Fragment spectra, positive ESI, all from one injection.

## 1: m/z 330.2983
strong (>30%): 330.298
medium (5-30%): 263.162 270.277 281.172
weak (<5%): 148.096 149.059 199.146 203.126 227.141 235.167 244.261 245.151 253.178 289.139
Ion C19H40NO3+, likely [M+H]+ of C19H39NO3; structure open. Confidence 0.83. Observed at 500 s.
Assigned peaks: 330.298 C19H40NO3+ (precursor); 270.277 C17H36NO+; 244.261 C15H34NO+; 148.096 C6H14NO3+

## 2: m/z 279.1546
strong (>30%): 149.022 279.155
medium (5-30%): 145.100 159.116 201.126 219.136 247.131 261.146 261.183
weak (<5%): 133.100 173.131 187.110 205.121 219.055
Ion formula C14H24NaO4+; adduct and structure open. This ion alone may not settle the call. Observed at 501 s.

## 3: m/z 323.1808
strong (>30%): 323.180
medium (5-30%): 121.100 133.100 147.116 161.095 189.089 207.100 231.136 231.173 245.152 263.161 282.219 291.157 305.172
Ion C16H28NaO5+, likely [M+Na]+ of C16H28O5; structure open. This ion alone may not settle the call. Confidence 0.83. Observed at 501 s.
Assigned peaks: 323.180 C16H28NaO5+ (precursor); 263.161 C16H23O3+; 245.152 C16H21O2+; 231.173 C16H23O+; 231.136 C15H19O2+; 161.095 C11H13O+; 147.116 C11H15+; 133.100 C10H13+; 121.100 C9H13+

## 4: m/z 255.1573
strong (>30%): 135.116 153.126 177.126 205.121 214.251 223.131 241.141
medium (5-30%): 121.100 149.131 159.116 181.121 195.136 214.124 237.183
Ion C14H23O4+, likely [M+H]+ of C14H22O4; structure open. Confidence 0.85. Observed at 503 s.
Assigned peaks: 241.141 C13H21O4+; 223.131 C13H19O3+; 205.121 C13H17O2+; 195.136 C12H19O2+; 181.121 C11H17O2+; 177.126 C12H17O+; 159.116 C12H15+; 153.126 C10H17O+; 149.131 C11H17+; 135.116 C10H15+; 121.100 C9H13+

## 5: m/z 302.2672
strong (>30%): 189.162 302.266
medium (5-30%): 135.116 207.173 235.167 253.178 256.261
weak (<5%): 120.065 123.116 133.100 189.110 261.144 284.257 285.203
Likely CCCCCCCCCCCCCNC(C(=O)O)C(C)O or a close isomer (C17H35NO3, [M+H]+). Confidence 0.81. Observed at 504 s.
Candidates for C17H35NO3 [M+H]+, with the chance of each: CCCCCCCCCCCCCNC(C(=O)O)C(C)O: 0.36; something else: 0.64
Assigned peaks: 302.266 C17H36NO3+ (precursor); 284.257 C17H34NO2+; 256.261 C16H34NO+; 207.173 C14H23O+; 189.162 C14H21+; 135.116 C10H15+; 133.100 C10H13+; 123.116 C9H15+; 120.065 C4H10NO3+

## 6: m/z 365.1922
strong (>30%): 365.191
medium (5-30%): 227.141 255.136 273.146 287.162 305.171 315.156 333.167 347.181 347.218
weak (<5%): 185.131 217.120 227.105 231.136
Ion C20H29O6+, likely [M+H]+ of C20H28O6; structure open. Confidence 0.86. Observed at 504 s.
Assigned peaks: 365.191 C20H29O6+ (precursor); 333.167 C19H25O5+; 315.156 C19H23O4+; 287.162 C18H23O3+; 273.146 C17H21O3+; 255.136 C17H19O2+; 231.136 C15H19O2+; 227.141 C16H19O+; 217.120 C14H17O2+; 185.131 C14H17+

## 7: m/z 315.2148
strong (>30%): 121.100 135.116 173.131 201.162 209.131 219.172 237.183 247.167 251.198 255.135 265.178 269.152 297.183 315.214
Ion C17H31O5+, likely [M+H]+ of C17H30O5; structure open. Confidence 0.72. Observed at 504 s.
Assigned peaks: 315.214 C17H31O5+ (precursor); 265.178 C16H25O3+; 251.198 C16H27O2+; 247.167 C16H23O2+; 237.183 C15H25O2+; 219.172 C15H23O+; 201.162 C15H21+; 173.131 C13H17+; 135.116 C10H15+; 121.100 C9H13+

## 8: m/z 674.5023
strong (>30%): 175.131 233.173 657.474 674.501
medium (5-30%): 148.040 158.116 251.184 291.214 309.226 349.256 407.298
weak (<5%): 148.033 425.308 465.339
Tentatively PPG (11), CC(O)COC(C)COC(C)COC(C)COC(C)COC(C)COC(C)COC(C)COC(C)COC(C)COC(C)CO or a related isomer (C33H68O12, [M+NH4]+). Confidence 0.60. Observed at 505 s.
Candidates for C33H68O12 [M+NH4]+, with the chance of each: PPG (11), CC(O)COC(C)COC(C)COC(C)COC(C)COC(C)COC(C)COC(C)COC(C)COC(C)COC(C)CO: 0.28; something else: 0.72
Assigned peaks: 674.501 C33H72NO12+ (precursor); 657.474 C33H69O12+; 425.308 C21H45O8+; 349.256 C18H37O6+; 309.226 C15H33O6+; 291.214 C15H31O5+; 251.184 C12H27O5+; 233.173 C12H25O4+; 175.131 C9H19O3+; 158.116 C8H16NO2+

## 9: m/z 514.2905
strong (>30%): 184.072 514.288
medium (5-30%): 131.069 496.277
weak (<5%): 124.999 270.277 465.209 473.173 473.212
Candidate ion formulas, none certain: C26H45NO7P+, score 0.83. Top candidate: [M+H]+ of C26H44NO7P. Assuming C26H45NO7P+: fragment formulas: 496.277 C26H43NO6P+, 184.072 C5H15NO4P+, 131.069 C6H11O3+. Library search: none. Observed at 508 s.

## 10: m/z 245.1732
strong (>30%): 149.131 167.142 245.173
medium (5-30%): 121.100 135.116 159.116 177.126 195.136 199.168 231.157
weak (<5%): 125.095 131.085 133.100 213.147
Tentatively 12-methoxy-12-oxododecanoic acid, COC(=O)CCCCCCCCCCC(=O)O or a related isomer (C13H24O4, [M+H]+). Confidence 0.51. Observed at 510 s.
Candidates for C13H24O4 [M+H]+, with the chance of each: 12-methoxy-12-oxododecanoic acid, COC(=O)CCCCCCCCCCC(=O)O: 0.29; Brassylic acid, O=C(O)CCCCCCCCCCCC(=O)O: 0.07; something else: 0.64
Assigned peaks: 245.173 C13H25O4+ (precursor); 231.157 C12H23O4+; 199.168 C12H23O2+; 195.136 C12H19O2+; 177.126 C12H17O+; 167.142 C11H19O+; 159.116 C12H15+; 149.131 C11H17+; 135.116 C10H15+; 133.100 C10H13+; 131.085 C10H11+; 121.100 C9H13+

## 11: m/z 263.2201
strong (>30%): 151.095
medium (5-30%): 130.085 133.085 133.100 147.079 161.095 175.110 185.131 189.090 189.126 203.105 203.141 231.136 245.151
Tentative composition C14H31O4+. Observed at 512 s.

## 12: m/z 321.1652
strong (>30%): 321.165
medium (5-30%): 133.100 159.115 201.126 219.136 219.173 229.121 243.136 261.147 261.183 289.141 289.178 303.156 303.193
Tentative composition C16H26NaO5+. This ion alone may not settle the call. Confidence 0.88. Observed at 513 s.
Assigned peaks: 321.165 C16H26NaO5+ (precursor); 261.147 C16H21O3+; 243.136 C16H19O2+; 229.121 C15H17O2+; 219.173 C15H23O+; 219.136 C14H19O2+; 201.126 C14H17O+; 159.115 C12H15+; 133.100 C10H13+

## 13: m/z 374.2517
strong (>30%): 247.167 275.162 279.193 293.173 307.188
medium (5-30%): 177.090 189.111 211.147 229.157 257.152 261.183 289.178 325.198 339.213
Tentatively dimethyl 6,12-dioxoheptadecanedioate, COC(=O)CCCCC(=O)CCCCCC(=O)CCCCC(=O)OC or a related isomer (C19H32O6, [M+NH4]+). Confidence 0.50. Observed at 515 s.
Assigned peaks: 339.213 C19H31O5+; 325.198 C18H29O5+; 307.188 C18H27O4+; 293.173 C17H25O4+; 289.178 C18H25O3+; 279.193 C17H27O3+; 275.162 C17H23O3+; 261.183 C17H25O2+; 257.152 C17H21O2+; 247.167 C16H23O2+; 229.157 C16H21O+; 211.147 C16H19+; 189.111 C9H17O4+; 177.090 C11H13O2+

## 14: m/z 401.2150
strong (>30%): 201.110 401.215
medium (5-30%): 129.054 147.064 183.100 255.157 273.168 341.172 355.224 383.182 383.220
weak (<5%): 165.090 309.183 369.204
Tentative composition C20H33O8+. Confidence 0.82. Observed at 519 s.
Assigned peaks: 401.215 C20H33O8+ (precursor); 273.168 C14H25O5+; 255.157 C14H23O4+; 201.110 C10H17O4+; 183.100 C10H15O3+; 165.090 C10H13O2+; 147.064 C6H11O4+; 129.054 C6H9O3+

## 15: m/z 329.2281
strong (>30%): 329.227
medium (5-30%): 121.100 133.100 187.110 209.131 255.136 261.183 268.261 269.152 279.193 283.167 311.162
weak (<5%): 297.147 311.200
Low-mass fragments fit 133.100 C10H13+, 121.100 C9H13+. No formula scored well. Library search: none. Observed at 519 s.

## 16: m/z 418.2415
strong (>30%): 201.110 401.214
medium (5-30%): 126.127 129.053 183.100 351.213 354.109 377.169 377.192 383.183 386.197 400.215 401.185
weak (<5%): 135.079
[M+NH4]+ of C20H32O8; best candidate, uncertain: (AA-BD)2 cylic, O=C1CCCCC(=O)OCCCCOC(=O)CCCCC(=O)OCCCCO1. A better scan would help confirm this. Confidence 0.52. Observed at 520 s.
Candidates for C20H32O8 [M+NH4]+, with the chance of each: (AA-BD)2 cylic, O=C1CCCCC(=O)OCCCCOC(=O)CCCCC(=O)OCCCCO1: 0.52; something else: 0.48
Assigned peaks: 401.214 C20H33O8+; 201.110 C10H17O4+; 183.100 C10H15O3+; 135.079 C9H11O+; 129.053 C6H9O3+

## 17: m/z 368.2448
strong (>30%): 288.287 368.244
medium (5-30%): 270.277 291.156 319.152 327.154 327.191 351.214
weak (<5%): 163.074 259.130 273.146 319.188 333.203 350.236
Tentative composition C17H38NO5S+. This ion alone may not settle the call. Confidence 0.55. Observed at 525 s.
Assigned peaks: 368.244 C17H38NO5S+ (precursor); 288.287 C17H38NO2+; 270.277 C17H36NO+; 163.074 C10H11O2+

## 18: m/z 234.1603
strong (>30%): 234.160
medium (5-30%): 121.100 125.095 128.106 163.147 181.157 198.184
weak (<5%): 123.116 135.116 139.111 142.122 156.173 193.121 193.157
Precursor loses HCl to 198.184. Low-mass fragments fit 163.147 C12H19+, 156.173 C10H22N+, 142.122 C8H16NO+, 139.111 C9H15O+, 135.116 C10H15+, 128.106 C7H14NO+, 125.095 C8H13O+, 123.116 C9H15+, 121.100 C9H13+. No formula scored well. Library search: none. Observed at 527 s.

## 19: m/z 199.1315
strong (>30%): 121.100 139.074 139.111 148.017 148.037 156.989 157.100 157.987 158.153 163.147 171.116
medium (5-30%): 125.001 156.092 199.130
Ion formula C11H19O3+; adduct and structure open. This ion alone may not settle the call. Much of the strong signal is not assigned to this ion. Observed at 528 s.

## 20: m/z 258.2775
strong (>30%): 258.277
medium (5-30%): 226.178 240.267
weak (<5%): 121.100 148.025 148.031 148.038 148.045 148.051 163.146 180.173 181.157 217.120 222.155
Tentative composition C16H36NO+. Observed at 529 s.

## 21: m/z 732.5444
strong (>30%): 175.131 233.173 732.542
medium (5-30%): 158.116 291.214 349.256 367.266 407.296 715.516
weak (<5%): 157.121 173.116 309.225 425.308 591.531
Precursor loses NH3 to 715.516. Low-mass fragments fit 158.116 C8H16NO2+. Candidate ion formulas, none certain: C40H75N3NaO7+, score 0.19. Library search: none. Observed at 529 s.

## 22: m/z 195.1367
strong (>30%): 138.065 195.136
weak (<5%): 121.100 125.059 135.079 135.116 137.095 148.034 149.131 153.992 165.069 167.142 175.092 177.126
Ion C12H19O2+, likely [M+H]+ of C12H18O2; structure open. Observed at 530 s.

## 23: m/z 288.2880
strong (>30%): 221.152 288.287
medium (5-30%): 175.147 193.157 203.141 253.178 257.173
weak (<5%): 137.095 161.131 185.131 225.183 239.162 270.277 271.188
Ion C17H38NO2+, likely [M+NH4]+ of C17H34O2; structure open. Observed at 531 s.

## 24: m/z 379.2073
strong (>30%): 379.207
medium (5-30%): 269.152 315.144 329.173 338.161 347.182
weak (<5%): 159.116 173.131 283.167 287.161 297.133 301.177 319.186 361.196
Precursor loses H2O to 361.196, C2H4O2 to 319.186. Low-mass fragments fit 173.131 C13H17+, 159.116 C12H15+. No formula scored well. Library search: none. Observed at 534 s.

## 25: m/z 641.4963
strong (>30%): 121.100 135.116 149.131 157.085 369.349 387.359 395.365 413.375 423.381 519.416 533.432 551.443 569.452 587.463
Precursor loses 3 H2O to 587.463. Candidate ion formulas, none certain: C38H65N4O4+, score 0.53. Top candidate: [M+H]+ of C38H64N4O4. Assuming C38H65N4O4+: peaks explained: 587.463 C38H59N4O+, 519.416 C36H55O2+, 423.381 C27H51O3+, 413.375 C29H49O+, 395.365 C29H47+, 387.359 C27H47O+, 369.349 C27H45+, 157.085 C8H13O3+, 149.131 C11H17+, 135.116 C10H15+, 121.100 C9H13+. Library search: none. Observed at 535 s.

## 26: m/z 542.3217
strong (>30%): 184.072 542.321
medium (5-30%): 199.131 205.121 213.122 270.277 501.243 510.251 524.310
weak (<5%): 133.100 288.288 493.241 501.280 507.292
Likely the lipid LPC 20:5 (C28H48NO7P, [M+H]+). Confidence 0.80. Observed at 537 s.
Assigned peaks: 542.321 C28H49NO7P+ (precursor); 524.310 C28H47NO6P+; 288.288 C17H38NO2+; 270.277 C17H36NO+; 205.121 C13H17O2+; 199.131 C11H19O3+; 184.072 C5H15NO4P+; 133.100 C10H13+

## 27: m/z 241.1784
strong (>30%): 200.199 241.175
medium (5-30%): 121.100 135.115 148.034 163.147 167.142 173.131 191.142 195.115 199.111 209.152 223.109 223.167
Precursor loses H2O to 223.167, CH4O to 209.152. Low-mass fragments fit 167.142 C11H19O+, 163.147 C12H19+, 135.115 C10H15+, 121.100 C9H13+. No formula scored well. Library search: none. Observed at 538 s.

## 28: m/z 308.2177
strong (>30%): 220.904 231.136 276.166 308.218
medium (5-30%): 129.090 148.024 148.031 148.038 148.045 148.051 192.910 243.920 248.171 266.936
Ion formula C16H31NNaO3+; adduct and structure open. This ion alone may not settle the call. Observed at 539 s.

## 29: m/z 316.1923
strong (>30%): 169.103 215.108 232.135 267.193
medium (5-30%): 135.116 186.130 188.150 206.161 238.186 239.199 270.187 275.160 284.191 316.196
Tentative composition C16H30NO3S+. Confidence 0.79. Observed at 540 s.
Assigned peaks: 270.187 C15H28NOS+; 267.193 C16H27O3+; 239.199 C15H27O2+; 232.135 C11H22NO2S+; 215.108 C11H19O2S+; 186.130 C10H20NS+; 169.103 C10H17S+; 135.116 C10H15+

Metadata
Listed for the study as a whole: Synechococcus, environmental samples
Acquired on: Orbitrap Fusion
Preparation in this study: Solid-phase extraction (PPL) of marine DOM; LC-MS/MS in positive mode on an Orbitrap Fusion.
Material: marine DOM (PPL extract)
Method: positive mode MS2, Orbitrap Fusion
Title: DOM Interlab-LCMS 2021 - lab20
MassIVE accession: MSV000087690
